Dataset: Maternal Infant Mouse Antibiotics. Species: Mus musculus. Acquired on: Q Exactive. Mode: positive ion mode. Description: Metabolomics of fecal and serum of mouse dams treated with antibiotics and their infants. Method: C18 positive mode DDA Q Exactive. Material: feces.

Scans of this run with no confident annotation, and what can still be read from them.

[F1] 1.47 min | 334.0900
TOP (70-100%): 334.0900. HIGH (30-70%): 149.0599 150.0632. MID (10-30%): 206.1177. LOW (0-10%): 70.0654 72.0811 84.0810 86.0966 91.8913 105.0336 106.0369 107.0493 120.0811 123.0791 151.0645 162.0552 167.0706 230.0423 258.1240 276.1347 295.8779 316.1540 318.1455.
Small ions: 107.0493 C7H7O+, 70.0654 C4H8N+. No confident formula. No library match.

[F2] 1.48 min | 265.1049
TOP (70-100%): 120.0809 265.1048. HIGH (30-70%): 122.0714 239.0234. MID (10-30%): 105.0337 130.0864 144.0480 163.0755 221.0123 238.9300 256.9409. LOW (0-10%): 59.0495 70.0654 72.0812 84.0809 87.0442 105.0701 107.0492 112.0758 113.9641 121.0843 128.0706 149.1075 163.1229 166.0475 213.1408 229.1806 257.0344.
Small ions: 149.1075 C9H13N2+, 130.0864 C6H12NO2+, 128.0706 C6H10NO2+, 122.0714 C6H8N3+, 120.0809 C8H10N+, 112.0758 C6H10NO+, 107.0492 C7H7O+, 105.0701 C8H9+, 87.0442 C4H7O2+, 84.0809 C5H10N+, 72.0812 C4H10N+, 70.0654 C4H8N+, 59.0495 C3H7O+. No confident formula. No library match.

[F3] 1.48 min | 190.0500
TOP (70-100%): 162.0551 [C9H8NO2+ (CO lost)] 190.0500 [precursor]. LOW (0-10%): 105.9631 121.9662 127.0755 146.0602 155.0705 163.0584 173.0815.
[M+H]+ of C10H7NO3; best candidate, uncertain: Kynurenic acid, O=C(O)c1cc(=O)c2ccccc2[nH]1. Class: Quinolines and derivatives. Confidence 0.54.
Possible structures for C10H7NO3 [M+H]+ (probability): Kynurenic acid, O=C(O)c1cc(=O)c2ccccc2[nH]1: 0.54; 8-hydroxy-2-quinolinecarboxylic acid, O=C(O)c1ccc2cccc(O)c2n1: 0.05; not listed: 0.41

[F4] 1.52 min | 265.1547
TOP (70-100%): 120.0809 [C8H10N+ (C6H11NO3 lost)]. MID (10-30%): 122.0714 265.1539 [precursor]. LOW (0-10%): 72.0811 87.0443 105.0336 [C7H5O+ (C7H16N2O2 lost)] 121.0842 144.0478 149.1076 [C9H13N2+ (C5H8O3 lost)] 163.0755 [C10H11O2+ (C4H10N2O lost)] 219.1494 221.1285 [C12H17N2O2+ (C2H4O lost)] 238.9300 249.1607 256.9402.
Likely Phenylalanylvaline, CC(C)C(NC(=O)C(N)Cc1ccccc1)C(=O)O or a close isomer (C14H20N2O3, [M+H]+). Class: Carboxylic acids and derivatives. Confidence 0.85.
Possible structures for C14H20N2O3 [M+H]+ (probability): Phenylalanylvaline, CC(C)C(NC(=O)C(N)Cc1ccccc1)C(=O)O: 0.85; not listed: 0.15

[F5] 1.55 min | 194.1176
TOP (70-100%): 194.1178 [precursor]. HIGH (30-70%): 135.0442 [C8H7O2+ (C3H9N lost)]. MID (10-30%): 58.0656 [C3H8N+ (C8H8O2 lost)] 89.0599 170.9734. LOW (0-10%): 59.0497 [C3H7O+ (C8H9NO lost)] 73.0287 [C3H5O2+ (C8H11N lost)] 93.0700 [C7H9+ (C4H7NO2 lost)] 105.0337 [C7H5O+ (C4H11NO lost)] 107.0490 [C7H7O+ (C4H9NO lost)] 109.9589 125.9645 131.9514 133.0861 134.0601 [C8H8NO+ (C3H8O lost)] 135.1171 [C10H15+ (CHNO2 lost)] 136.0476 137.0600 [C8H9O2+ (C3H7N lost)] 138.0666 141.9705 142.9785 149.9618 152.0709 [C8H10NO2+ (C3H6 lost)] 153.0545 170.9142 172.9778 177.1389 188.9249.
Ion formula probably C11H16NO2+. Confidence 0.66.
Possible structures for C11H16NO2 [M]+ (probability): (3-carboxyphenyl)methyl-trimethylazanium, C[N+](C)(C)Cc1cccc(C(=O)O)c1: 0.35; (4-carboxyphenyl)methyl-trimethylazanium, C[N+](C)(C)Cc1ccc(C(=O)O)cc1: 0.05; not listed: 0.60

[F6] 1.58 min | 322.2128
TOP (70-100%): 144.0809 [C10H10N+ (C7H18N2O3 lost)] 322.2128 [precursor]. MID (10-30%): 151.1231 [C9H15N2+ (C8H13NO3 lost)] 173.1075 [C11H13N2+ (C6H15NO3 lost)] 185.1074 278.2228 [C16H28N3O+ (CO2 lost)]. LOW (0-10%): 86.0965 145.0842 149.0746 156.0809 [C11H10N+ (C6H18N2O3 lost)] 174.0763 186.0918 234.1969 235.1807 [C14H23N2O+ (C3H5NO2 lost)] 258.1130 276.1232 276.2078 279.2264 280.2020 [C15H26N3O2+ (C2H2O lost)] 288.1231 305.1497.
Ion formula probably C17H28N3O3+. Confidence 0.66.

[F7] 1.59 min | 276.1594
TOP (70-100%): 276.1597 [precursor]. HIGH (30-70%): 176.1071 [C11H14NO+ (C5H8O2 lost)]. MID (10-30%): 55.0548 [C4H7+] 84.0809 [C5H10N+ (C11H12O3 lost)] 101.0599 [C5H9O2+ (C11H13NO lost)] 111.0442 [C6H7O2+ (C10H15NO lost)] 174.1489 186.0915 [C12H12NO+ (C4H10O2 lost)] 197.8906 253.8810. LOW (0-10%): 81.0701 [C6H9+ (C10H13NO3 lost)] 83.0494 [C5H7O+ (C11H15NO2 lost)] 86.0966 [C5H12N+ (C11H10O3 lost)] 93.0702 [C7H9+ (C9H13NO3 lost)] 125.0963 [C8H13O+ (C8H9NO2 lost)] 139.0758 [C8H11O2+ (C8H11NO lost)] 156.1384 [C9H18NO+ (C7H4O2 lost)] 171.1571 177.0910 [C11H13O2+ (C5H9NO lost)] 185.1078 188.0711 [C11H10NO2+ (C5H12O lost)] 205.0861 [C12H13O3+ (C4H9N lost)] 218.0817 [C12H12NO3+ (C4H10 lost)] 224.9276 231.1125 235.8706 252.9213 258.1245.
Ion formula probably C16H22NO3+. Confidence 0.57.

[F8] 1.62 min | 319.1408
TOP (70-100%): 319.1404 [precursor]. HIGH (30-70%): 95.0605 [C5H7N2+]. MID (10-30%): 70.0655 [C4H8N+] 71.0494 [C4H7O+] 84.0810 [C5H10N+] 160.0969 [C7H14NO3+ (C8H5N3O lost)] 211.0869 [C13H11N2O+ (C2H8N2O3 lost)] 260.0919 [C14H14NO4+ (CH5N3 lost)] 267.8836 301.1189. LOW (0-10%): 53.9878 86.0966 [C5H12N+] 99.0867 101.0597 [C5H9O2+] 114.0915 [C6H12NO+] 119.0854 [C9H11+] 125.9710 160.0448 192.0507 194.1173 [C11H16NO2+ (C4H3N3O2 lost)] 212.0917 245.0931 [C13H13N2O3+ (C2H6N2O lost)] 245.7699 295.8783 297.0087 297.9321.
Ion formula probably C15H19N4O4+. A better scan would help confirm this. Confidence 0.86.

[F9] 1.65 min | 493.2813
TOP (70-100%): 112.1122 [C7H14N+] 129.1388 [C7H17N2+] 493.2818 [precursor]. HIGH (30-70%): 84.0809 [C5H10N+] 98.0966 [C6H12N+] 155.1182 [C8H15N2O+] 212.1762 [C11H22N3O+] 251.0706 [C16H11O3+]. MID (10-30%): 100.0758 [C5H10NO+] 113.0709 [C5H9N2O+] 113.1152 198.1601 [C10H20N3O+] 229.2027 [C11H25N4O+] 240.1707 [C12H22N3O2+] 251.1071 [C17H15O2+] 265.0864 [C17H13O3+] 322.1440 [C20H20NO3+ (C8H17N3O lost)] 348.1240 [C21H18NO4+ (C7H19N3 lost)] 464.2553 [C27H34N3O4+ (CH3N lost)]. LOW (0-10%): 58.0657 [C3H8N+] 70.0654 [C4H8N+] 72.0811 [C4H10N+] 103.9969 116.0705 [C5H10NO2+] 130.1420 219.0798 [C16H11O+] 243.8501 331.2809.
Tentatively O=C1C2c3cc(ccc3OC2c2ccc(O)cc2)C2CC(O)=NCCCN1CCCCNCCCN2 or a related isomer (C28H36N4O4, [M+H]+). Class: 2-arylbenzofuran flavonoids. Confidence 0.52.
Possible structures for C28H36N4O4 [M+H]+ (probability): O=C1C2c3cc(ccc3OC2c2ccc(O)cc2)C2CC(O)=NCCCN1CCCCNCCCN2: 0.36; O=C1CC2NCCCNCCCCN(CCCN1)C(=O)C1c3c(cccc32)OC1c1ccc(O)cc1: 0.12; O=C1CC2NCCCNCCCCN(CCCN1)C(=O)C=Cc1ccc(O)c(c1)Oc1ccc2cc1: 0.09; O=C1CC2NCCCCNCCCN(CCCN1)C(=O)C1c3cc2ccc3OC1c1ccc(O)cc1: 0.06; not listed: 0.37

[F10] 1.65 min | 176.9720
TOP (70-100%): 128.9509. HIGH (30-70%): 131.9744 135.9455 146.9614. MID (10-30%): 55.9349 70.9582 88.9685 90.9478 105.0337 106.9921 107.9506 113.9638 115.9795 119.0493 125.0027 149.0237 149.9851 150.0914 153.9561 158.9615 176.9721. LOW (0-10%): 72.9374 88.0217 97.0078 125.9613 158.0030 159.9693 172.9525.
Reads as inorganic or metal-containing ion. Confidence 0.80.

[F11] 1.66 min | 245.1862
TOP (70-100%): 86.0966 [C5H12N+ (C7H13NO3 lost)]. HIGH (30-70%): 85.0286 [C4H5O2+ (C8H20N2O lost)]. MID (10-30%): 156.0809. LOW (0-10%): 60.0812 69.0703 [C5H9+ (C7H16N2O3 lost)] 87.1000 132.1021 [C6H14NO2+ (C6H11NO lost)] 187.0966 202.1340 230.0815 245.1862 [precursor].
Tentatively Leucylleucine, CC(C)CC(N)C(=O)NC(CC(C)C)C(=O)O or a related isomer (C12H24N2O3, [M+H]+). Class: Carboxylic acids and derivatives. Confidence 0.54.
Possible structures for C12H24N2O3 [M+H]+ (probability): Leucylleucine, CC(C)CC(N)C(=O)NC(CC(C)C)C(=O)O: 0.54; H-Leu-Ile-OH, CCC(C)C(NC(=O)C(N)CC(C)C)C(=O)O: 0.05; H-Ile-Leu-OH, CCC(C)C(N)C(=O)NC(CC(C)C)C(=O)O: 0.04; Isoleucylisoleucine, CCC(C)C(N)C(=O)NC(C(=O)O)C(C)CC: 0.03; not listed: 0.34

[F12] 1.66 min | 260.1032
TOP (70-100%): 141.0661 [C6H9N2O2+ (C7H5NO lost)] 260.1040 [precursor]. HIGH (30-70%): 70.0655 [C4H8N+ (C9H6N2O3 lost)] 120.0446 [C7H6NO+ (C6H8N2O2 lost)] 232.1084 [C12H14N3O2+ (CO lost)] 238.9297. MID (10-30%): 58.0657 [C3H8N+] 84.0809 [C5H10N+ (C8H4N2O3 lost)] 85.0286 [C4H5O2+ (C9H9N3O lost)] 88.0216 91.8918 95.0858 [C7H11+ (C6H3N3O3 lost)] 107.0492 [C7H7O+ (C6H7N3O2 lost)] 113.0599 [C6H9O2+ (C7H5N3O lost)] 114.0377 121.0650 [C8H9O+ (C5H5N3O2 lost)] 136.0759 [C8H10NO+ (C5H4N2O2 lost)] 138.0919 149.0240 [C8H5O3+ (C5H9N3 lost)] 155.0706 [C8H11O3+ (C5H3N3 lost)] 161.1328 172.0968 207.1379 214.1223 236.9500 237.9085 242.1180 256.9408.
C13H14N3O3+; most likely C13H13N3O3 as [M+H]+. No structure assigned. Confidence 0.75.

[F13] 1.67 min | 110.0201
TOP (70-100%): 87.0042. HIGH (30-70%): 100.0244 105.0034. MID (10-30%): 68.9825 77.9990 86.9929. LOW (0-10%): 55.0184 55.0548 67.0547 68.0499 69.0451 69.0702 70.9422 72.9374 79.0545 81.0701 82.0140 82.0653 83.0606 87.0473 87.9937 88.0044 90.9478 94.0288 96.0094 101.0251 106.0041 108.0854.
Reads as magnesium adduct ion (MgC2H4N3O+). Confidence 0.65.

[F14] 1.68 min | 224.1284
TOP (70-100%): 224.1284 [precursor]. HIGH (30-70%): 165.0548 [C9H9O3+ (C3H9N lost)] 179.0705 [C10H11O3+ (C2H7N lost)]. MID (10-30%): 58.0657 [C3H8N+ (C9H10O3 lost)] 76.0760 [C3H10NO+ (C9H8O2 lost)] 79.0545 [C6H7+ (C6H11NO3 lost)] 93.0700 [C7H9+ (C5H9NO3 lost)] 113.9639 121.0649 [C8H9O+ (C4H9NO2 lost)] 141.9589 161.0599 [C10H9O2+ (C2H9NO lost)] 183.0766 207.0767. LOW (0-10%): 60.0813 [C3H10N+ (C9H8O3 lost)] 91.0543 [C7H7+ (C5H11NO3 lost)] 101.0599 [C5H9O2+ (C7H9NO lost)] 107.0492 [C7H7O+ (C5H11NO2 lost)] 107.0857 [C8H11+ (C4H7NO3 lost)] 141.0660 149.0235 155.0703 [C8H11O3+ (C4H7N lost)] 155.9749 159.9693 161.1326 177.9566 200.9723 206.1179 [C12H16NO2+ (H2O lost)] 207.0657.
Composition C12H18NO3+; not identified further. A better scan would help confirm this. Confidence 0.91.

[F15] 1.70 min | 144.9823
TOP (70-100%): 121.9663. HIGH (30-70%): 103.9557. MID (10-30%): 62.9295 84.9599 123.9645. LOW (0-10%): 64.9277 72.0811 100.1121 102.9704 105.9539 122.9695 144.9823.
Reads as inorganic or metal-containing ion. Confidence 0.80.

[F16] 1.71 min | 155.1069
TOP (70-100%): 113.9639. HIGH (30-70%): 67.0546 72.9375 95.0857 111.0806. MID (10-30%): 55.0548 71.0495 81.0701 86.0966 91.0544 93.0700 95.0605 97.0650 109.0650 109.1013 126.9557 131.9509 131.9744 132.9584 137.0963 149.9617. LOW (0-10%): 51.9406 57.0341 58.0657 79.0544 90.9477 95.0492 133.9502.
Mass differences fit H2O to 137.0963, CH2O2 to 109.1013, C2H6O to 109.0650, C2H4O2 to 95.0857. Small ions: 137.0963 C9H13O+, 111.0806 C7H11O+, 109.1013 C8H13+, 109.0650 C7H9O+, 97.0650 C6H9O+, 95.0857 C7H11+, 95.0605 C5H7N2+, 95.0492 C6H7O+, 93.0700 C7H9+, 86.0966 C5H12N+, 81.0701 C6H9+, 79.0544 C6H7+, 71.0495 C4H7O+, 67.0546 C5H7+. No confident formula. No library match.

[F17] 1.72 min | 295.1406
TOP (70-100%): 278.1139 [C13H16N3O4+ (NH3 lost)]. HIGH (30-70%): 260.1032 [C13H14N3O3+ (H2O + NH3 lost)]. MID (10-30%): 206.1178 [C12H16NO2+ (CH3N3O2 lost)] 278.1750 279.1175. LOW (0-10%): 84.0809 107.0493 114.0916 141.0661 149.0598 162.0551 207.1211 232.1085 237.1236 251.1029 [C12H15N2O4+ (CH4N2 lost)] 261.1077 267.8834 285.8938.
C13H19N4O4+; most likely C13H15N3O4 as [M+NH4]+. No structure assigned. A better scan would help confirm this. Confidence 0.76.

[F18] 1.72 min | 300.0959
TOP (70-100%): 300.0957 [precursor]. MID (10-30%): 86.0966 [C5H12N+] 116.0707 [C5H10NO2+ (C8H5N2NaO2 lost)]. LOW (0-10%): 70.0655 [C4H8N+] 72.0811 [C4H10N+] 84.0445 [C4H6NO+] 84.0809 [C5H10N+] 89.0599 [C4H9O2+] 91.8920 98.0602 [C5H8NO+] 112.0872 [C5H10N3+ (C8H5NaO4 lost)] 114.0915 [C6H12NO+ (C7H3N2NaO3 lost)] 121.0647 [C8H9O+ (C5H6N3NaO3 lost)] 130.0654 [C9H8N+ (C4H7N2NaO4 lost)] 130.0865 [C6H12NO2+ (C7H3N2NaO2 lost)] 133.0859 141.1025 [C7H13N2O+ (C6H2NNaO3 lost)] 142.0500 [C6H8NO3+ (C7H7N2NaO lost)] 142.0865 [C7H12NO2+ (C6H3N2NaO2 lost)] 149.0601 [C9H9O2+ (C4H6N3NaO2 lost)] 156.0654 [C7H10NO3+ (C6H5N2NaO lost)] 157.1338 163.0755 [C10H11O2+ (C3H4N3NaO2 lost)] 168.0768 [C7H10N3O2+ (C6H5NaO2 lost)] 199.1801 273.1447 283.1286 284.1034.
C13H15N3NaO4+; most likely C13H15N3O4 as [M+Na]+. No structure assigned. Another ion of the same compound would help confirm this. Confidence 0.81.

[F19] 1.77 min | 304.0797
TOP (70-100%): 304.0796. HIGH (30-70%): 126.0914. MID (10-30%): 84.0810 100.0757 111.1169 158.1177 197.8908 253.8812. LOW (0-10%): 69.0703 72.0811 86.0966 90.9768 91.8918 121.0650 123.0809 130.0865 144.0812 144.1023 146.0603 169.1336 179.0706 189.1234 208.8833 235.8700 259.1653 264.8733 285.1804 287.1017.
Ion formula probably C13H15NNaO6+. Another ion of the same compound would help confirm this.
